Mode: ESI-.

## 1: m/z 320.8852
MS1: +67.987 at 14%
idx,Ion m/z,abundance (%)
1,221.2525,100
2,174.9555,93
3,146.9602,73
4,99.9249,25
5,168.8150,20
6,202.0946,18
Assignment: Likely inorganic or metal-containing ion. A better scan would help confirm this. Estimated probability 0.78. Eluted at 4.3 min. CE 40.

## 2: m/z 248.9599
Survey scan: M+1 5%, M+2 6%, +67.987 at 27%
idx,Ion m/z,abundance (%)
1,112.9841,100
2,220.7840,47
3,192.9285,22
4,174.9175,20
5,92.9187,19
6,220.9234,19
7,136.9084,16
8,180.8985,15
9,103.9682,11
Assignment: Likely inorganic or metal-containing ion. Estimated probability 0.65. Eluted at 4.3 min. CE 40.

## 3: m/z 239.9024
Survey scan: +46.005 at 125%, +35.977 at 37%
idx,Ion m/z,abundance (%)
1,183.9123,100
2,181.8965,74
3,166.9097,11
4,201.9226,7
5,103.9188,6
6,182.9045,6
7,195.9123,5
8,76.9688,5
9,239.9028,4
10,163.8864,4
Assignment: Likely inorganic or metal-containing ion. Estimated probability 0.80. Eluted at 4.3 min. CE 40.

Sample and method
Organism or sample type: Edwardsiella tarda
Mass spectrometer: Agilent 6470A
Preparation in this study: Cells grown in M9 with or without Arg for 5 h, quenched in cold methanol, extracted with methanol, dried, redissolved in 80% methanol; Vanquish UHPLC with C18 column, Orbitrap MS, Compound Discoverer.
Run details: medium: M9 minimal medium; time: 5 h; treatment: exogenous L-arginine; material: Bacterial cells; strain: ATCC 15947
Title: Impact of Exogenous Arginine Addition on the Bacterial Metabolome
